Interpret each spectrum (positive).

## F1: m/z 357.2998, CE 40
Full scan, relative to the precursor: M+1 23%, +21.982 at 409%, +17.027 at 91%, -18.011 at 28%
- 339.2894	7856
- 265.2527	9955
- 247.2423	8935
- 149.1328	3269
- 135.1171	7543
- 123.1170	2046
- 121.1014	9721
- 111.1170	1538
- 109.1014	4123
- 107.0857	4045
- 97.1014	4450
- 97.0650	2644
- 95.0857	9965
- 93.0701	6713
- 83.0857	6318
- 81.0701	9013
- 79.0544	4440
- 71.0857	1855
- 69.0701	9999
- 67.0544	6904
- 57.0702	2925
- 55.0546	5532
Tentatively the lipid MG 18:1 (C21H40O4, [M+H]+). (p = 0.51). Retention time: 9.8 min.
Peak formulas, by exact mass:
- 339.2894 C21H39O3+ (loss of H2O)
- 265.2527 C18H33O+ (loss of C3H8O3)
- 247.2423 C18H31+ (loss of C3H10O4)
- 149.1328 C11H17+
- 135.1171 C10H15+
- 123.1170 C9H15+
- 121.1014 C9H13+
- 111.1170 C8H15+
- 109.1014 C8H13+
- 107.0857 C8H11+
- 97.1014 C7H13+
- 97.0650 C6H9O+
- 95.0857 C7H11+
- 93.0701 C7H9+
- 83.0857 C6H11+
- 81.0701 C6H9+
- 79.0544 C6H7+
- 71.0857 C5H11+
- 69.0701 C5H9+
- 67.0544 C5H7+
- 57.0702 C4H9+
- 55.0546 C4H7+

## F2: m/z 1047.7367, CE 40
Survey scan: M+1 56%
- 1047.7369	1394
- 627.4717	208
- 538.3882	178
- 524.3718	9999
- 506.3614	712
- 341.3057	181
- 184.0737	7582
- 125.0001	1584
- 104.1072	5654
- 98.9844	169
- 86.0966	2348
The ion is C52H109N2O14P2+. Likely class: Glycerophospholipids. (p = 0.99). Retention time: 9.9 min.
Peak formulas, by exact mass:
- 1047.7369 C52H109N2O14P2+ (precursor)
- 506.3614 C26H53NO6P+
- 184.0737 C5H15NO4P+
- 125.0001 C2H6O4P+
- 104.1072 C5H14NO+
- 86.0966 C5H12N+

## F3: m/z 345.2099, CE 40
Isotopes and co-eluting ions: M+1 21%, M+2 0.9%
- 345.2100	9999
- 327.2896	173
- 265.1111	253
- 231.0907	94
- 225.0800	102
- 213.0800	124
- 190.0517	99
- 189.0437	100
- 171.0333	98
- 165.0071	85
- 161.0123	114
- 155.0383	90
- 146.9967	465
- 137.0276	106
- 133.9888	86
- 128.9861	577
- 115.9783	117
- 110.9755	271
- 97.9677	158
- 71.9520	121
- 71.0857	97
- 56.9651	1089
Unknown. Retention time: 9.9 min.

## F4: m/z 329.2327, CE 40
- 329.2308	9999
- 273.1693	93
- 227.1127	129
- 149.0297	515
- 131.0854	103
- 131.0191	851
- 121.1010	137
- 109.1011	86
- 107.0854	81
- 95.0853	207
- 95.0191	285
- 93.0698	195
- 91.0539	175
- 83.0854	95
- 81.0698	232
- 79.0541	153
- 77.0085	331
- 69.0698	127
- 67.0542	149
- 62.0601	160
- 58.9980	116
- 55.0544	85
Unknown. The spectrum may be mixed. Retention time: 9.9 min.

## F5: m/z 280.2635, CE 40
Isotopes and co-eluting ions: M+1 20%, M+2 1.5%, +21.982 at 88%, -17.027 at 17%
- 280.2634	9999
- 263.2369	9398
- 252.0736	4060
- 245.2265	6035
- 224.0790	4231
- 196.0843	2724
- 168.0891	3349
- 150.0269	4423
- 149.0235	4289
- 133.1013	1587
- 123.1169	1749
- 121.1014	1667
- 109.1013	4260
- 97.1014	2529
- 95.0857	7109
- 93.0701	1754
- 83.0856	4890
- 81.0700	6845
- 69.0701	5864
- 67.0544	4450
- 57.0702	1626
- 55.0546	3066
The ion is C18H34NO+. (p = 1.00). Retention time: 10.0 min.
Peak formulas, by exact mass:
- 280.2634 C18H34NO+ (precursor)
- 263.2369 C18H31O+ (loss of NH3)
- 245.2265 C18H29+ (loss of H2O + NH3)
- 133.1013 C10H13+ (loss of C8H21NO)
- 123.1169 C9H15+ (loss of C9H19NO)
- 121.1014 C9H13+ (loss of C9H21NO)
- 109.1013 C8H13+ (loss of C10H21NO)
- 97.1014 C7H13+ (loss of C11H21NO)
- 95.0857 C7H11+ (loss of C11H23NO)
- 93.0701 C7H9+ (loss of C11H25NO)
- 83.0856 C6H11+ (loss of C12H23NO)
- 81.0700 C6H9+ (loss of C12H25NO)
- 69.0701 C5H9+
- 67.0544 C5H7+
- 57.0702 C4H9+
- 55.0546 C4H7+

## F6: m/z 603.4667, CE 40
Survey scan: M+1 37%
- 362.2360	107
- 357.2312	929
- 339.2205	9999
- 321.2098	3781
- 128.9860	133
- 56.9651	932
Candidate ion formulas, none certain: C36H64N2O3P+ 0.08. Retention time: 10.0 min.

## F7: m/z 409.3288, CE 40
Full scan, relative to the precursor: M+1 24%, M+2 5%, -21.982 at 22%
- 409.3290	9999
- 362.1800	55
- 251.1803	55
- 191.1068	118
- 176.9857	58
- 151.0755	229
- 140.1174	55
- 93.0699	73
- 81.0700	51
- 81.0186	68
Candidate ion formulas, none certain: C23H46NaO4+ 0.52. The first would be C23H46O4 as [M+Na]+. If C23H46NaO4+: peaks explained: 93.0699 C7H9+, 81.0700 C6H9+, 81.0186 CH5O4+. Retention time: 10.3 min.

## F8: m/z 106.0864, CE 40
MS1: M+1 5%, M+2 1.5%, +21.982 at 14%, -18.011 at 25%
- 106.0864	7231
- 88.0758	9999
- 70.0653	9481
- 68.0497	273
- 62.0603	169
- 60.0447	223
[M+H]+ of C4H11NO2, probably Diethanolamine, OCCNCCO. Likely class: Organonitrogen compounds. (p = 0.87). Retention time: 10.6 min.
Possible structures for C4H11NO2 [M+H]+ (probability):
- Diethanolamine, OCCNCCO 87%
- none of these 13%
Peak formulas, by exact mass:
- 106.0864 C4H12NO2+ (precursor)
- 88.0758 C4H10NO+ (loss of H2O)
- 70.0653 C4H8N+ (loss of 2 H2O)

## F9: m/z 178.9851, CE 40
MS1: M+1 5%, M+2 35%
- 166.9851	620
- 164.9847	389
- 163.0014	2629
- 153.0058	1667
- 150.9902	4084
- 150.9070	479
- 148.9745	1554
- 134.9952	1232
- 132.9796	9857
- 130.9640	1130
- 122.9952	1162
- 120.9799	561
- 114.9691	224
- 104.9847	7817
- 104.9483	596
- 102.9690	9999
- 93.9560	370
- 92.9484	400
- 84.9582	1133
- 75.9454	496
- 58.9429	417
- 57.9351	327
Likely inorganic or metal-containing ion. (p = 0.80). Retention time: 12.8 min.

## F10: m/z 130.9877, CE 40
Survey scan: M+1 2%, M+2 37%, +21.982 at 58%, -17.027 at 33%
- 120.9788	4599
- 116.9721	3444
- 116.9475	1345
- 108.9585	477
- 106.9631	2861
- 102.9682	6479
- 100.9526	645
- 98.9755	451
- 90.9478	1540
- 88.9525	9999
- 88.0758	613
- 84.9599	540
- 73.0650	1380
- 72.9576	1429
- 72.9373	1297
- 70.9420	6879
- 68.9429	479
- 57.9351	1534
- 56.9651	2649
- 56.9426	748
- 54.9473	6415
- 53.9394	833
Likely inorganic or metal-containing ion. (p = 0.80). Retention time: 12.8 min.

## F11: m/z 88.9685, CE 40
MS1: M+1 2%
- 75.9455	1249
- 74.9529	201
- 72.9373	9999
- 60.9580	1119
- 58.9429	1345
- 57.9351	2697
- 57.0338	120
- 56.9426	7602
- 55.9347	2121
Likely inorganic or metal-containing ion. (p = 0.80). Retention time: 12.8 min.

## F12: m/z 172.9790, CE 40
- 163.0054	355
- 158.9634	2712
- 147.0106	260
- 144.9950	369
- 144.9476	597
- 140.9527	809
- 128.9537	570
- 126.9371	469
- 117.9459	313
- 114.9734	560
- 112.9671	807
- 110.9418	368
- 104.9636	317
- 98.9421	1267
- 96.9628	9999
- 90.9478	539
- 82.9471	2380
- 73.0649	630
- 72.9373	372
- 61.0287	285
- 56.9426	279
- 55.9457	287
Likely inorganic or metal-containing ion. (p = 0.80). Retention time: 12.8 min.

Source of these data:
Organism or sample type: Mus musculus
MS platform: Thermo Q Exactive HF hybrid Orbitrap
Method: positive mode, BEH C18
Material: brown adipose tissue
Time: 2 days
Genotype: wild type
Treatment: cold exposure 4 C
Study: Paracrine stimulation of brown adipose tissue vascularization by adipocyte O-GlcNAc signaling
